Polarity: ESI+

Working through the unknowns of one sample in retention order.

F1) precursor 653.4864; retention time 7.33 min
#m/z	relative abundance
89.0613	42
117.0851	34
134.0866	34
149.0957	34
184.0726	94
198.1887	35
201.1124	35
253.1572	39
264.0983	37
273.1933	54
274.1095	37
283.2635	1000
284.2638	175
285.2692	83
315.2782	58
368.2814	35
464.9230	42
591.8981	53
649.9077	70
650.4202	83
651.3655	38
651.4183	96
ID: Tentative composition C34H69O11+. This scan alone may not settle the call. Estimated probability 0.78.
Peak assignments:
- 283.2635: C18H35O2+

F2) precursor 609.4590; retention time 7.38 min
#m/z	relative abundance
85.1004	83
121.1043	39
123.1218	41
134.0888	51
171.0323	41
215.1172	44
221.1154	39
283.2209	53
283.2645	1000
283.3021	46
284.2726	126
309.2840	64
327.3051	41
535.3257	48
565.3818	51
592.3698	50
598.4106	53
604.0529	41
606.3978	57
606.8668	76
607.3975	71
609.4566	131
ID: Tentative composition C32H65O10+. This scan alone may not settle the call.

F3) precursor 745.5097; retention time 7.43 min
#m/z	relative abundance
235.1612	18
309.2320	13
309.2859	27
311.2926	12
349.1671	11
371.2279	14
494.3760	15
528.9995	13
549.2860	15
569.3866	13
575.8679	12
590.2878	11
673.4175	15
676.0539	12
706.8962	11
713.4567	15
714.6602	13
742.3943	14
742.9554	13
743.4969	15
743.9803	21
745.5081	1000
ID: Composition C38H74NaO12+; not identified further. This scan alone may not settle the call.

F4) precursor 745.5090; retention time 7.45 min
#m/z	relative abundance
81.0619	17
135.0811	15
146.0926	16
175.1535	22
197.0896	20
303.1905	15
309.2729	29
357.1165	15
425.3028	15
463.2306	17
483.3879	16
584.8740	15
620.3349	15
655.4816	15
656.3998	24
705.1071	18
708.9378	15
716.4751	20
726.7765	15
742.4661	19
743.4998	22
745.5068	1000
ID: Composition C38H74NaO12+; not identified further. This scan alone may not settle the call.

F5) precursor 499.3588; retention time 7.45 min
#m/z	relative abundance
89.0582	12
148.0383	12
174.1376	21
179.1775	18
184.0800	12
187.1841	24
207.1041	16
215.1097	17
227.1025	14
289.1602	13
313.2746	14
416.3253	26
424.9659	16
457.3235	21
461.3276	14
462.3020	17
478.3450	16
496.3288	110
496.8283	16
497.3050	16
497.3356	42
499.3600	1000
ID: Tentative composition C26H52NaO7+. This ion alone may not settle the call.

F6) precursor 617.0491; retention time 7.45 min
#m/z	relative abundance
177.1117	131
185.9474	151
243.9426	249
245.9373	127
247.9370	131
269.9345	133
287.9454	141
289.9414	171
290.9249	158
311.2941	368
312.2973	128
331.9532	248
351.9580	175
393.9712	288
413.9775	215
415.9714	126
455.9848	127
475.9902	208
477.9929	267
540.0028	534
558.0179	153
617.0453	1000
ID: Reads as inorganic or metal-containing ion. This scan alone may not settle the call. Estimated probability 0.78.

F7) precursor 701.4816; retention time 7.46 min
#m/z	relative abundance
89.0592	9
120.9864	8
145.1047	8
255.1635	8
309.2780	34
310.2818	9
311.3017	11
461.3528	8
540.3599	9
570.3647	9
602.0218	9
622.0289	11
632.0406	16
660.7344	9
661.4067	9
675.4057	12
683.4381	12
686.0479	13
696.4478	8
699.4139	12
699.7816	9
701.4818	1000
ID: Tentative composition C36H70NaO11+. This scan alone may not settle the call.

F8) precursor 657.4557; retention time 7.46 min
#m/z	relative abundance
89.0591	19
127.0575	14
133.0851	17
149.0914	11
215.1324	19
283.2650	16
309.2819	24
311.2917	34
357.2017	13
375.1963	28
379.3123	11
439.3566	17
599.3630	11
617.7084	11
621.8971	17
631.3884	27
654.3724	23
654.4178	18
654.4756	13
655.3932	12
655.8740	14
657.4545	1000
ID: Tentative composition C34H66NaO10+. This scan alone may not settle the call.

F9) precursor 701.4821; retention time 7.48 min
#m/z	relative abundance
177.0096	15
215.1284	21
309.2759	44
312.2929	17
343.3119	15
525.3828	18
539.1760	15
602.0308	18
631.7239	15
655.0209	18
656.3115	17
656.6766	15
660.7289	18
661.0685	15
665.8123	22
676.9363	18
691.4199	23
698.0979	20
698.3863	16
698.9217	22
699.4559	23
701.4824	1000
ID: Tentative composition C36H70NaO11+. This scan alone may not settle the call.

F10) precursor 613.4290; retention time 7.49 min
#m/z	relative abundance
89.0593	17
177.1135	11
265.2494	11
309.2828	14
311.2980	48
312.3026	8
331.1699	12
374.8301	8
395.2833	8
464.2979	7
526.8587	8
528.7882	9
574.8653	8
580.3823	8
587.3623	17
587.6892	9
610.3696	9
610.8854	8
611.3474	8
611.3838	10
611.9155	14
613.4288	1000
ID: Composition C32H62NaO9+; not identified further. This scan alone may not settle the call.

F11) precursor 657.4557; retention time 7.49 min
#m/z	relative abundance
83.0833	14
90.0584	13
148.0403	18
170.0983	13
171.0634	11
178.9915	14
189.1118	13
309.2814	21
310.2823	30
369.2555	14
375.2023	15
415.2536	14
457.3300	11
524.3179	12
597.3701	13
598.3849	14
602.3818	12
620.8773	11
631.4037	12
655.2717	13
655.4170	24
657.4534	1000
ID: Composition C34H66NaO10+; not identified further. This scan alone may not settle the call.

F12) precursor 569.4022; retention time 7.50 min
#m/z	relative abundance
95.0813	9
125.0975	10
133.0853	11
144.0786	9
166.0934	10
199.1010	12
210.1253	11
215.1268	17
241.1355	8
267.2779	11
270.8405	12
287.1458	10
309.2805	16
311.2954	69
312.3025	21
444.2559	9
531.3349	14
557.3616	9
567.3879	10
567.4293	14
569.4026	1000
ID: Tentative composition C30H58NaO8+. This scan alone may not settle the call.

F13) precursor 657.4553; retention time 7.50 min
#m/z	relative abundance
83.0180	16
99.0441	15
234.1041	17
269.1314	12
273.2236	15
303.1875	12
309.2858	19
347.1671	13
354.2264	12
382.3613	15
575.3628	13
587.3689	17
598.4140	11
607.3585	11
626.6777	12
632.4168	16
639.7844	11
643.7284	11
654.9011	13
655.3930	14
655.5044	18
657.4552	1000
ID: Composition C34H66NaO10+; not identified further. This scan alone may not settle the call.

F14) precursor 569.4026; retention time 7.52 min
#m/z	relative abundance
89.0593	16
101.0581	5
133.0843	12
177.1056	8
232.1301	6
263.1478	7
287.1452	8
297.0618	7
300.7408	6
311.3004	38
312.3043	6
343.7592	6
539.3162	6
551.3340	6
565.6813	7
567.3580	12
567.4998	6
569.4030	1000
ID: Tentative composition C30H58NaO8+. This scan alone may not settle the call.

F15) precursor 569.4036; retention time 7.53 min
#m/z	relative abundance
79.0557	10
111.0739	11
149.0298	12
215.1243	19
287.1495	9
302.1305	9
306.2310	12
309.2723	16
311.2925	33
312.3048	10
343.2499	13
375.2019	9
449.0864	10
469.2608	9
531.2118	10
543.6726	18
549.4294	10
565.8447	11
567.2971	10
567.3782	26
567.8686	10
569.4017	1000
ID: Tentative composition C30H58NaO8+. This scan alone may not settle the call.

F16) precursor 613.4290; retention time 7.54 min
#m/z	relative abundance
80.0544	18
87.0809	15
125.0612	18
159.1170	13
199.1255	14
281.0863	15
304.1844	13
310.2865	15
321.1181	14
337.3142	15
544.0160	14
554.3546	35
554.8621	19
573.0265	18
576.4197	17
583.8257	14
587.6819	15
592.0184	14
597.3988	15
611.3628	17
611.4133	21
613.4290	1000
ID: Tentative composition C32H62NaO9+. This scan alone may not settle the call.

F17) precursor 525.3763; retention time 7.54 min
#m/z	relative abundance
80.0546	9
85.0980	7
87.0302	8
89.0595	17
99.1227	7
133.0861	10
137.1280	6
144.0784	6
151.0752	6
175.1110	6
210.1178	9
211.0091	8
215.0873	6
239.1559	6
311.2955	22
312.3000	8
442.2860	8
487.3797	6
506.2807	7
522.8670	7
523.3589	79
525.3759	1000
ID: Composition C28H54NaO7+; not identified further. This scan alone may not settle the call.

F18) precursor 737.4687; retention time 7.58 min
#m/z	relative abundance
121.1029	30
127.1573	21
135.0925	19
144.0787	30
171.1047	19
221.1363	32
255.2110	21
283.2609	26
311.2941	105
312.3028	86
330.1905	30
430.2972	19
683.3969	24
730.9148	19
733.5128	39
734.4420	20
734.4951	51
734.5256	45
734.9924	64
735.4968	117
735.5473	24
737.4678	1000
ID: Formula: undetermined. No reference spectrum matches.

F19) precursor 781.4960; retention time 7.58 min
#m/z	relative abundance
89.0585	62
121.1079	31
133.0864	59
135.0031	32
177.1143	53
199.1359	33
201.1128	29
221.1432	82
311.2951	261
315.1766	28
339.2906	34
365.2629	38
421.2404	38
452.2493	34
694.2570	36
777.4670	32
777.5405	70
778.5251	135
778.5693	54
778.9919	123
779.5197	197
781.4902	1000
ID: By mass alone: 133.0864 C6H13O3+. Formula: undetermined. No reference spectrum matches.

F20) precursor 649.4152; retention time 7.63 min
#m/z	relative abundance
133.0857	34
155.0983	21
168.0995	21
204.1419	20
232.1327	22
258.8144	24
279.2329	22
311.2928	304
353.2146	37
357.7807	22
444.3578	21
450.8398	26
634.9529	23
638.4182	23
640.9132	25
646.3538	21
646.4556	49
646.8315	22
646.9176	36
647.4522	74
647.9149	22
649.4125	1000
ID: By mass alone: 133.0857 C6H13O3+. Formula: undetermined. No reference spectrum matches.

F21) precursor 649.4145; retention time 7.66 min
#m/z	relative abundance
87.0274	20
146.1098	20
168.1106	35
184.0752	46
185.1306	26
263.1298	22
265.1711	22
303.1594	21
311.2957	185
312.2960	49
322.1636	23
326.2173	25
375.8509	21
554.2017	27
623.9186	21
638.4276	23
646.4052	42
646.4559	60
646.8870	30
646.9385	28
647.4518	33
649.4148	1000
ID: Formula: undetermined. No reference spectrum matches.

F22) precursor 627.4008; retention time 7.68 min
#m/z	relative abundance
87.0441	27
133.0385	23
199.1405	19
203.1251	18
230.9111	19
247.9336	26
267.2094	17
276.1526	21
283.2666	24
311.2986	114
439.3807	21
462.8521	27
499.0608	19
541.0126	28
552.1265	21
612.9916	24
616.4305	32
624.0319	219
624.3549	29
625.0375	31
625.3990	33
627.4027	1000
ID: By mass alone: 87.0441 C4H7O2+. Formula: undetermined. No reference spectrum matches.
